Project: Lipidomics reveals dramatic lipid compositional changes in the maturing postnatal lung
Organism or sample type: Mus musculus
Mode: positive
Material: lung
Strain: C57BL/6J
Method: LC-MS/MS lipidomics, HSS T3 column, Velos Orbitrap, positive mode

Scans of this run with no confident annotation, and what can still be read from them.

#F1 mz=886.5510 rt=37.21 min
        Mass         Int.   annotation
     136.164            4
     184.072          100 C5H15NO4P+
     201.844            6
     201.939            4
     305.104            5
     305.191            5
     506.535            5
     525.957            4
     702.479            4
ID: Probably PC 42:10;O2, C50H80NO10P, as [M+H]+. Estimated probability 0.72.

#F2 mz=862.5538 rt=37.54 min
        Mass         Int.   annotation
     136.036            4
     184.072          100 C5H15NO4P+
     198.972            5
     207.997           12
     679.482           18 C43H68O4P+
ID: Best ion formula, uncertain: C48H81NO10P+. Estimated probability 0.51.

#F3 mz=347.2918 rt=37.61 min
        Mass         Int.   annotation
      93.069            4      C7H9+
      95.085            7     C7H11+
     107.085            5     C8H11+
     109.101            5     C8H13+
     119.085            3     C9H11+
     121.100           21     C9H13+
     123.116            4     C9H15+
     133.100            3    C10H13+
     135.116           12    C10H15+
     149.131            6    C11H17+
     163.147            6    C12H19+
     177.163            7    C13H21+
     191.178            9    C14H23+
     205.194           10    C15H25+
     219.209            4    C16H27+
     235.167            4  C15H23O2+
     249.183            6 C16H25O2+ loss of C7H14
     263.199            9 C17H27O2+ loss of C6H12
     277.214            4 C18H29O2+ loss of C5H10
     297.256            3 C22H33+ loss of CH6O2
     315.266            8 C22H35O+ loss of CH4O
     347.292          100 C23H39O2+ (precursor)
ID: A weak lead: FA 22:4 methyl ester, C23H38O2, [M+H]+. Estimated probability 0.60.
